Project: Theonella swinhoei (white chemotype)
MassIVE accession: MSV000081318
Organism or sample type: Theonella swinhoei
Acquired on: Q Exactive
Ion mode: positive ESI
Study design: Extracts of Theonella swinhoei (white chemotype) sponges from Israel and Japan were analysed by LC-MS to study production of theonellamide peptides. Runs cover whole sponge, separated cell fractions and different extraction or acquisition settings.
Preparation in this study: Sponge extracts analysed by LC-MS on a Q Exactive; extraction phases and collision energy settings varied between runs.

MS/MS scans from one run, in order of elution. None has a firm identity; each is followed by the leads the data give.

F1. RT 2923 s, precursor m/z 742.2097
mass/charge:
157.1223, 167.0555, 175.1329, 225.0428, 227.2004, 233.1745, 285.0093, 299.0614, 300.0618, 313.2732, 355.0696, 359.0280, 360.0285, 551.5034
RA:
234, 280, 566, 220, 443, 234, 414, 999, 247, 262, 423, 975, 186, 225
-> Reads as siloxane background ion.

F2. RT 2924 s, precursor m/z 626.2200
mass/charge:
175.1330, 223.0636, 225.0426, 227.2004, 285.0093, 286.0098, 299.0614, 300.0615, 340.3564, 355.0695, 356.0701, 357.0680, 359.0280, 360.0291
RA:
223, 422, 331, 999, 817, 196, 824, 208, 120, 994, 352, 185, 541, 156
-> Reads as siloxane background ion.

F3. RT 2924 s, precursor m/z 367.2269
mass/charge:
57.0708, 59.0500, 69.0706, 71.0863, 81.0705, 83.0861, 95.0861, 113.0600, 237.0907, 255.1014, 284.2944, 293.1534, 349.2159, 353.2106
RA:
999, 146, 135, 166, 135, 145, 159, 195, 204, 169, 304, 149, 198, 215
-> Low-mass fragments fit 113.0600 C6H9O2+, 95.0861 C7H11+, 83.0861 C6H11+, 81.0705 C6H9+, 71.0863 C5H11+, 69.0706 C5H9+, 59.0500 C3H7O+, 57.0708 C4H9+.

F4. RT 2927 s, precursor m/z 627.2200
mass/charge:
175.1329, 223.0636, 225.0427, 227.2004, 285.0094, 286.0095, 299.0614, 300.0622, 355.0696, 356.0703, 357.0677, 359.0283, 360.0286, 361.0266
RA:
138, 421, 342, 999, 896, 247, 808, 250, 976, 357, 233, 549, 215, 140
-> Reads as siloxane background ion.

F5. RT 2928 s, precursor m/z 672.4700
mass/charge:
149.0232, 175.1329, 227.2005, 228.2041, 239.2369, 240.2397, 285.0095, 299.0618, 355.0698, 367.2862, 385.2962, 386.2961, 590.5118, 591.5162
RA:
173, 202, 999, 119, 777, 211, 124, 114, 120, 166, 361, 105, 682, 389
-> No annotation.

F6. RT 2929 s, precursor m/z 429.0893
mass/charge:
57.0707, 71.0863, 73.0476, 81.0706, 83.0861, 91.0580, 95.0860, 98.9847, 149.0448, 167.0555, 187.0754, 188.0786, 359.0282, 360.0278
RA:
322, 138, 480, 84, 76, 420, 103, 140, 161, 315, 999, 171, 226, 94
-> Reads as metal adduct ion.

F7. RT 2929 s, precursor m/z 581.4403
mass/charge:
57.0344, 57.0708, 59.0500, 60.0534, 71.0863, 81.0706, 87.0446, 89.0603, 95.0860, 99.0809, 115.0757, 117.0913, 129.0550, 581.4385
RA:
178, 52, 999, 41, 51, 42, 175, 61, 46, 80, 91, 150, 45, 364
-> Low-mass fragments fit 117.0913 C6H13O2+, 115.0757 C6H11O2+, 99.0809 C6H11O+, 89.0603 C4H9O2+, 87.0446 C4H7O2+, 71.0863 C5H11+, 59.0500 C3H7O+, 57.0708 C4H9+, 57.0344 C3H5O+.

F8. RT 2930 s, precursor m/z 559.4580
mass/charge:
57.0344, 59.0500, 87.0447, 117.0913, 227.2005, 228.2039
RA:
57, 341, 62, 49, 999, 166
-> Low-mass fragments fit 87.0447 C4H7O2+, 59.0500 C3H7O+, 57.0344 C3H5O+.

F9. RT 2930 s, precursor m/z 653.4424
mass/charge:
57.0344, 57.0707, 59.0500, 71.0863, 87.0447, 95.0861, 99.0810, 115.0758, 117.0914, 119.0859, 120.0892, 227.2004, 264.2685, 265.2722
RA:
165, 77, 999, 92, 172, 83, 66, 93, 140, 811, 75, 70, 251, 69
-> Low-mass fragments fit 119.0859 C9H11+, 117.0914 C6H13O2+, 115.0758 C6H11O2+, 99.0810 C6H11O+, 95.0861 C7H11+, 87.0447 C4H7O2+, 71.0863 C5H11+, 59.0500 C3H7O+, 57.0707 C4H9+, 57.0344 C3H5O+.

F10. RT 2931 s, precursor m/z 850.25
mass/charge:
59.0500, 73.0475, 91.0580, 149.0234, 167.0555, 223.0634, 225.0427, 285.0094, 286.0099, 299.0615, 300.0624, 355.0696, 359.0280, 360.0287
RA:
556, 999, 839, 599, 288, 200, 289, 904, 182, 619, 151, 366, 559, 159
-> Reads as siloxane background ion.

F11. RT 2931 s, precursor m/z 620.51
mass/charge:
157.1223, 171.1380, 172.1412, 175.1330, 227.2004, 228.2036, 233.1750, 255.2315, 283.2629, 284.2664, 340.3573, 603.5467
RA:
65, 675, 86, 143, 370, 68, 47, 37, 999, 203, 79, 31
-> Unassigned.

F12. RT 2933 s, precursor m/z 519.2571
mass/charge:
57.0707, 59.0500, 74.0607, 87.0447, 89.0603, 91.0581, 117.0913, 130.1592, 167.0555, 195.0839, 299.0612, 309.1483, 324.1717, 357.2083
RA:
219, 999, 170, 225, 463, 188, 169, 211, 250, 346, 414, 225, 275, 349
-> Low-mass fragments fit 130.1592 C8H20N+, 117.0913 C6H13O2+, 89.0603 C4H9O2+, 87.0447 C4H7O2+, 74.0607 C3H8NO+, 59.0500 C3H7O+, 57.0707 C4H9+.

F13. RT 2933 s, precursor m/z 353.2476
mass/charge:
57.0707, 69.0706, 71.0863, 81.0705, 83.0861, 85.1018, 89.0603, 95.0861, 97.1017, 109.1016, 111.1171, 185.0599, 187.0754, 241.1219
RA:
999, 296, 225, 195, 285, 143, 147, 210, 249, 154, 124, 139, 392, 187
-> Low-mass fragments fit 111.1171 C8H15+, 109.1016 C8H13+, 97.1017 C7H13+, 95.0861 C7H11+, 89.0603 C4H9O2+, 85.1018 C6H13+, 83.0861 C6H11+, 81.0705 C6H9+, 71.0863 C5H11+, 69.0706 C5H9+, 57.0707 C4H9+.

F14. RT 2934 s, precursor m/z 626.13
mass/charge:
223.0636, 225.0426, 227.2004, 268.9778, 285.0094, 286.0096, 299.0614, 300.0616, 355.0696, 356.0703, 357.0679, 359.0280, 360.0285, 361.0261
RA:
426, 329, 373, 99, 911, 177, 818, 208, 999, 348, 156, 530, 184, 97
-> Reads as siloxane background ion.

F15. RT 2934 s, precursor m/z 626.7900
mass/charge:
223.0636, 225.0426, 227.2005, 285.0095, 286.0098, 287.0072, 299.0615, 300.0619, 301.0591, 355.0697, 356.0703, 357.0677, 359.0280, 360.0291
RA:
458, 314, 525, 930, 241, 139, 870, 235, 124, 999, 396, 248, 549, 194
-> Reads as siloxane background ion.

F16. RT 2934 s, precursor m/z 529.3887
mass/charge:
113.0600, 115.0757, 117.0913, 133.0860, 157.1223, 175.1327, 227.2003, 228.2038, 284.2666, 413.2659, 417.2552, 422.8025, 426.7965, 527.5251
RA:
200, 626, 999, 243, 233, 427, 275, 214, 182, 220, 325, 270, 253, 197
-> Low-mass fragments fit 117.0913 C6H13O2+, 115.0757 C6H11O2+, 113.0600 C6H9O2+.

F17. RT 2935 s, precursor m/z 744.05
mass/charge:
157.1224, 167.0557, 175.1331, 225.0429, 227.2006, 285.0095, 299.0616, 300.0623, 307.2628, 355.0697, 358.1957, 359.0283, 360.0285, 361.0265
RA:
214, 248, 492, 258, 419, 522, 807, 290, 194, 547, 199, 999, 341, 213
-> Reads as siloxane background ion.

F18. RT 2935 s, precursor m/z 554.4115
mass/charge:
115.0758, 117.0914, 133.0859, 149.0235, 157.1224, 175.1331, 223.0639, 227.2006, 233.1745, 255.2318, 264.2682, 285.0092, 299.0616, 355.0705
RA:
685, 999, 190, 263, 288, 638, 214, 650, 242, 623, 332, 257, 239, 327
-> Low-mass fragments fit 117.0914 C6H13O2+, 115.0758 C6H11O2+.

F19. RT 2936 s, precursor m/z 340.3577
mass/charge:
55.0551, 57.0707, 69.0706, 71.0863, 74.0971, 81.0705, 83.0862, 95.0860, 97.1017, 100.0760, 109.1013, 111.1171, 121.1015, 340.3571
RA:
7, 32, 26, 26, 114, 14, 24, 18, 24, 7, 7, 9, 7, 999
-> Low-mass fragments fit 121.1015 C9H13+, 111.1171 C8H15+, 109.1013 C8H13+, 100.0760 C5H10NO+, 97.1017 C7H13+, 95.0860 C7H11+, 83.0862 C6H11+, 81.0705 C6H9+, 74.0971 C4H12N+, 71.0863 C5H11+, 69.0706 C5H9+, 57.0707 C4H9+, 55.0551 C4H7+.

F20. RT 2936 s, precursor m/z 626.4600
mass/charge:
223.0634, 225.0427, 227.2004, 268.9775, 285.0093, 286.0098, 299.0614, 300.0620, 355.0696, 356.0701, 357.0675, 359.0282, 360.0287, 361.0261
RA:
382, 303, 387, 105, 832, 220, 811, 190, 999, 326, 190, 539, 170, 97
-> Reads as siloxane background ion.

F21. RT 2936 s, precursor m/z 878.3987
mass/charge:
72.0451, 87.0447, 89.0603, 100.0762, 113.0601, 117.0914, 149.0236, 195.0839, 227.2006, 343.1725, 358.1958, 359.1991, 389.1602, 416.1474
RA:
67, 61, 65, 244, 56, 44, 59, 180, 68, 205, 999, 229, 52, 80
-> Low-mass fragments fit 113.0601 C6H9O2+, 100.0762 C5H10NO+, 89.0603 C4H9O2+, 87.0447 C4H7O2+, 72.0451 C3H6NO+.

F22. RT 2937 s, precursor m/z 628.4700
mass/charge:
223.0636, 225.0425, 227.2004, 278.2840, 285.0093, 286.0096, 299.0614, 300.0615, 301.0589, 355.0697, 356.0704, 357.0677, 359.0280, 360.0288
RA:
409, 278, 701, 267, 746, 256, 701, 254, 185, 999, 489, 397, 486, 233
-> Reads as siloxane background ion.

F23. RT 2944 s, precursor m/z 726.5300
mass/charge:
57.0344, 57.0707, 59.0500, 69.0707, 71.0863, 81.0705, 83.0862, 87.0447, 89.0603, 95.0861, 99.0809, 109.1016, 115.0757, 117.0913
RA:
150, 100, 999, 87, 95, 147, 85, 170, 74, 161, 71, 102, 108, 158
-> Low-mass fragments fit 117.0913 C6H13O2+, 115.0757 C6H11O2+, 109.1016 C8H13+, 99.0809 C6H11O+, 95.0861 C7H11+, 89.0603 C4H9O2+, 87.0447 C4H7O2+, 83.0862 C6H11+, 81.0705 C6H9+, 71.0863 C5H11+, 69.0707 C5H9+, 59.0500 C3H7O+, 57.0707 C4H9+, 57.0344 C3H5O+.

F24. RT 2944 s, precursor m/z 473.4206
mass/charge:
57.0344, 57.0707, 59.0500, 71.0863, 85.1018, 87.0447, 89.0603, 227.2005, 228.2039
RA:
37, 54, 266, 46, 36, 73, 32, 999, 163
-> Low-mass fragments fit 87.0447 C4H7O2+, 59.0500 C3H7O+, 57.0707 C4H9+.

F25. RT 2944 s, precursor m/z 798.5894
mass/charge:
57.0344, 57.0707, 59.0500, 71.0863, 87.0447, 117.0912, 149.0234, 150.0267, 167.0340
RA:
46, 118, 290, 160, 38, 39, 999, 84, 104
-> Low-mass fragments fit 71.0863 C5H11+, 59.0500 C3H7O+, 57.0707 C4H9+.

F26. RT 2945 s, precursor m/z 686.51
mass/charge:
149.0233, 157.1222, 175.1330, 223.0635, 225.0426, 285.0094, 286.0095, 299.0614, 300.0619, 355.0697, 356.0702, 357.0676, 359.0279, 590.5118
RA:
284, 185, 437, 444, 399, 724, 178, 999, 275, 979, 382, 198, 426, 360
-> Reads as siloxane background ion.

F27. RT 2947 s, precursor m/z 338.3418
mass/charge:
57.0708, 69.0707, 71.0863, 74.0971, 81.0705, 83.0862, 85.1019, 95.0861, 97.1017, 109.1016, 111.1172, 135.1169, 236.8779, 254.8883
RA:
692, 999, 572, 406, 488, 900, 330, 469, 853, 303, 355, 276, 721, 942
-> Low-mass fragments fit 111.1172 C8H15+, 109.1016 C8H13+, 97.1017 C7H13+, 95.0861 C7H11+, 85.1019 C6H13+, 83.0862 C6H11+, 81.0705 C6H9+, 74.0971 C4H12N+, 71.0863 C5H11+, 69.0707 C5H9+, 57.0708 C4H9+.

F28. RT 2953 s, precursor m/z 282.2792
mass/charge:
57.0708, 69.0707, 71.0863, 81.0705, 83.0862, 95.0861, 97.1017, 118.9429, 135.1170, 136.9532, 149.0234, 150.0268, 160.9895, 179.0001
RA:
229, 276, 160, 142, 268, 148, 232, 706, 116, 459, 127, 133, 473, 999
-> Low-mass fragments fit 97.1017 C7H13+, 95.0861 C7H11+, 83.0862 C6H11+, 81.0705 C6H9+, 71.0863 C5H11+, 69.0707 C5H9+, 57.0708 C4H9+.

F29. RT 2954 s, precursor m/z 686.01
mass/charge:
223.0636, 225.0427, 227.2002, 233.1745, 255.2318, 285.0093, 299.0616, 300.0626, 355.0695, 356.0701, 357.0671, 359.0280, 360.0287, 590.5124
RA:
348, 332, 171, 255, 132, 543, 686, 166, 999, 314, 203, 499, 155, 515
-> Reads as siloxane background ion.
